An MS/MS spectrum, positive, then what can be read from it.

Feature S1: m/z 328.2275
strong (>30%): 159.0666 [C10H9NO+•] 172.0756 [C11H10NO+] 183.0682 [C12H9NO+•] 188.0719 328.2263 [C21H30NO2+ precursor]
medium (5-30%): 120.0414 130.0668 146.0574 158.0579 162.0560 175.0612 [C10H9NO2+•] 186.0944 198.0894 [C13H12NO+] 310.3139
Ion formula probably C21H30NO2+. Likely class: Quinolines and derivatives. tR 419 s.

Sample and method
Source: Pseudomonas aeruginosa
MS platform: maXis
Treatment: bicarbonate
Strain: PACF09
Project: Bicarbonate and Pseudomonas 3D
